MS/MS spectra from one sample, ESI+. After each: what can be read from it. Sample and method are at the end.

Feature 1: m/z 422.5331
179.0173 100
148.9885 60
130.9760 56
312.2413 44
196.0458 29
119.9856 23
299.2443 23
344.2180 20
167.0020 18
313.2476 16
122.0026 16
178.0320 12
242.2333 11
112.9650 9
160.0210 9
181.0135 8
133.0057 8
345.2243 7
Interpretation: Reads as inorganic or metal-containing ion. A better scan would help confirm this. Eluted at 5.0 min.

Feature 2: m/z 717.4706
194.9836 100
311.2849 26
523.4702 20 C31H64NaO4+
717.4668 15 C36H71NaO10P+ precursor
504.2641 11
628.2460 9
524.4759 7
545.4499 6
646.2507 6
195.9899 5
196.9904 3
312.2929 3
522.2748 3
86.0626 3
111.0910 2
176.9689 2
629.2470 2
475.2338 2
Interpretation: Tentative composition C36H71NaO10P+. Eluted at 5.5 min.

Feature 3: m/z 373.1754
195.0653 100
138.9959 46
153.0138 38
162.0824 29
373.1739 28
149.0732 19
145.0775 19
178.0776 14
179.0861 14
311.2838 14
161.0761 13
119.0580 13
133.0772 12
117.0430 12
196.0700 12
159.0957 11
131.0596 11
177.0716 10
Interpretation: Tentative composition C20H25N2O5+. Another ion of the same compound would help confirm this. Eluted at 5.7 min.

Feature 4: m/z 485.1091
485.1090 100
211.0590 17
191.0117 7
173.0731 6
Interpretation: Reads as siloxane background ion. A better scan would help confirm this. Eluted at 5.8 min.

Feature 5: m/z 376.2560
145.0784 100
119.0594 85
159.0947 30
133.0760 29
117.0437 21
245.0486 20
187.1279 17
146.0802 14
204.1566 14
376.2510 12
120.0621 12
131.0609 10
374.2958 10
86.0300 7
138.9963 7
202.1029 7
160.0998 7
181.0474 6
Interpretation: Small ions: 133.0760 C8H9N2+, 131.0609 C8H7N2+. Formula: undetermined. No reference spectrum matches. Eluted at 5.8 min.

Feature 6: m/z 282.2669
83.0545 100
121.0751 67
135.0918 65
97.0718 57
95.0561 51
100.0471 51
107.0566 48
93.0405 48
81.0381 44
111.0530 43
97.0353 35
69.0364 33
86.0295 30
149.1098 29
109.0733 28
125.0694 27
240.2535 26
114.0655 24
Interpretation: Formula: undetermined. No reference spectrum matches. Eluted at 6.0 min.

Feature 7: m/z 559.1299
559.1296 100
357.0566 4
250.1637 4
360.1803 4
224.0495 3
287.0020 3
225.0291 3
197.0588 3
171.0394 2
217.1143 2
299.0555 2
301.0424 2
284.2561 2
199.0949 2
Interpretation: Tentative composition C26H25ClN6NaO3S+. A better scan would help confirm this. Eluted at 6.2 min.
Possible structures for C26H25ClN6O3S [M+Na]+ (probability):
- N#CCCN(C1CCCC1)S(=O)(=O)c1ccc(Nc2ncc3c(n2)-c2ccc(Cl)cc2NC(=O)C3)cc1 0.08
- [C-]#[N+]CCN(C1CCCC1)S(=O)(=O)c1ccc(Nc2ncc3c(n2)-c2ccc(Cl)cc2NC(=O)C3)cc1 0.03
- something else 0.89

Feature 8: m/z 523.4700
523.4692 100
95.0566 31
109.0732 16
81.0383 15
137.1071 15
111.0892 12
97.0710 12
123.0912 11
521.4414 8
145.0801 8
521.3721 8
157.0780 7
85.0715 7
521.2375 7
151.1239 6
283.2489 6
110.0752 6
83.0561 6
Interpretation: Small ions: 137.1071 C8H13N2+, 123.0912 C7H11N2+. Formula: undetermined. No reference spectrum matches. Eluted at 6.6 min.

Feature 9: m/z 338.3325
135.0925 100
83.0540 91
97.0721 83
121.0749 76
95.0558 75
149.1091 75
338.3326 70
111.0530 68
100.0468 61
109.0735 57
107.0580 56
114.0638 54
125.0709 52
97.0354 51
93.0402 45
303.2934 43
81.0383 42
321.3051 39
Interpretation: Mass differences fit NH3 to 321.3051. Small ions: 125.0709 C6H9N2O+. Formula: undetermined. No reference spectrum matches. Eluted at 6.8 min.

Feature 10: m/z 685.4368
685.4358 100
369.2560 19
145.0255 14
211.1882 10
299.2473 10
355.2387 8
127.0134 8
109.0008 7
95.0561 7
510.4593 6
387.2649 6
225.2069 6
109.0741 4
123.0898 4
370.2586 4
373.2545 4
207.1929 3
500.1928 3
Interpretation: Tentative composition C37H67O7P2+. A better scan would help confirm this. Eluted at 7.0 min.

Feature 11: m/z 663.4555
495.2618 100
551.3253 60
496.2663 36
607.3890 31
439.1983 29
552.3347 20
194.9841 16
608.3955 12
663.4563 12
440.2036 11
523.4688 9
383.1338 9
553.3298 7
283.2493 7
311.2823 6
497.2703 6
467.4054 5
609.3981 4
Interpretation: The ion is C42H64O4P+. A better scan would help confirm this. Eluted at 7.3 min.

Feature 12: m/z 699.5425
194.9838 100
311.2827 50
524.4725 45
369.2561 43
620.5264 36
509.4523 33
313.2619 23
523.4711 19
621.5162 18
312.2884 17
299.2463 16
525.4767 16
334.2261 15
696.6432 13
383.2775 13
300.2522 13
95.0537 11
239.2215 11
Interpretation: Candidate ion formulas, none certain: C37H77N2NaO6P+, score 0.09. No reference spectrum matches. Eluted at 7.4 min.

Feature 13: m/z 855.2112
855.2101 100 C42H40NaO18+ precursor
355.0611 24
356.0623 16
357.0590 14 C16H14NaO8+
223.0471 12
359.0178 10
361.0222 8 C7H14NaO15+
301.0489 7
299.0513 7
284.9975 7
300.0530 7
371.0946 6 C14H20NaO10+
429.0789 5 C19H18NaO10+
358.0580 5
373.0932 5
360.0172 5
431.0849 5
446.1146 4 C29H18O5+•
Interpretation: Tentative composition C42H40NaO18+. A better scan would help confirm this. Eluted at 7.6 min.

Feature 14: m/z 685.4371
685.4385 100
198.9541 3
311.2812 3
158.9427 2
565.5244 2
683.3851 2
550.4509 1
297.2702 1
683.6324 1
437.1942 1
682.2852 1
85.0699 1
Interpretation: The ion is C42H63NaO4P+. Another ion of the same compound would help confirm this. Eluted at 8.2 min.

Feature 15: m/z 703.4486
551.3251 100 C32H49NaO4P+
495.2626 96 C28H41NaO4P+
607.3926 85 C38H56O4P+ (loss of C4H9NaO)
663.4528 36
701.4136 33
194.9849 31
439.2000 27 C24H33NaO4P+
226.9392 9
496.2633 9
564.4736 9
552.3344 8
510.4619 6
216.9027 5
664.4534 5
176.9687 5
608.3934 5
90.9453 4
Interpretation: Tentative composition C42H65NaO5P+. Eluted at 8.5 min.

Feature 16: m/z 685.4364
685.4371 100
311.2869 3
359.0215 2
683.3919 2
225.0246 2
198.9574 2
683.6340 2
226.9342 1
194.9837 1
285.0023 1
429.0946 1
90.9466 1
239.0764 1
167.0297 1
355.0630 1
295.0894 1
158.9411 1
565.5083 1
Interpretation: The ion is C42H63NaO4P+. Another ion of the same compound would help confirm this. Eluted at 8.9 min.

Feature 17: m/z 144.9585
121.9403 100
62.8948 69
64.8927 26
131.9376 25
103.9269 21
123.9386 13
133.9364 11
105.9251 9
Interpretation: Reads as inorganic or metal-containing ion. Eluted at 9.2 min.

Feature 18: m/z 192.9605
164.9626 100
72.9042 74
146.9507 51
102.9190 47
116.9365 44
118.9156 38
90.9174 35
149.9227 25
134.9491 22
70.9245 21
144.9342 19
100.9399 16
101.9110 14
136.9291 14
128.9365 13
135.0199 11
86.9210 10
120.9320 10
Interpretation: Reads as inorganic or metal-containing ion. Eluted at 9.5 min.

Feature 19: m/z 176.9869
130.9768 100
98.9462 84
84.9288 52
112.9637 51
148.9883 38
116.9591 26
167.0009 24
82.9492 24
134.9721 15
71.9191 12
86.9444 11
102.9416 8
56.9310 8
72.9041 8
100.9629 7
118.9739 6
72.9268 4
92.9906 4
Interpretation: Reads as inorganic or metal-containing ion. Eluted at 9.5 min.

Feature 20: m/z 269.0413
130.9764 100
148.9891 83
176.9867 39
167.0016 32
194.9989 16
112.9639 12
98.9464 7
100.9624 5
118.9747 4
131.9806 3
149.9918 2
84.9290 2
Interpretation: Reads as inorganic or metal-containing ion. Eluted at 9.5 min.

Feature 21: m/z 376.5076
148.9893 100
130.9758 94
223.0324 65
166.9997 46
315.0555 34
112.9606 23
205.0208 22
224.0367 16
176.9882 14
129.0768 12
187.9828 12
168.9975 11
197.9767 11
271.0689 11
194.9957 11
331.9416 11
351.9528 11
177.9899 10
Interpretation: Reads as inorganic or metal-containing ion. A better scan would help confirm this. Eluted at 9.6 min.

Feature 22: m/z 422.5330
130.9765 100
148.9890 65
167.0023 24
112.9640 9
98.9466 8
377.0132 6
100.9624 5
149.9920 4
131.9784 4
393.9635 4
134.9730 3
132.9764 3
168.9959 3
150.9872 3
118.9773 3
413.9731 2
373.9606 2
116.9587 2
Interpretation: Reads as inorganic or metal-containing ion. Eluted at 9.7 min.

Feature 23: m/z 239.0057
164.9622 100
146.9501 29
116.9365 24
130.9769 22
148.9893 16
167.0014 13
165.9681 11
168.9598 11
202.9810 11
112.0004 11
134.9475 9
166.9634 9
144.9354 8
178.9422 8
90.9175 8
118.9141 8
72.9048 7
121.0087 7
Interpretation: Reads as inorganic or metal-containing ion. Eluted at 9.7 min.

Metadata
Organism: Micrococcus sp.
Instrument: impact HD
Extract: SPE HLB, 100% MeOH elution
Setting: human skin isolate
Material: culture extract of skin isolate
Medium: TSB
Title: Human Skin Microbiome Isolates
Tags: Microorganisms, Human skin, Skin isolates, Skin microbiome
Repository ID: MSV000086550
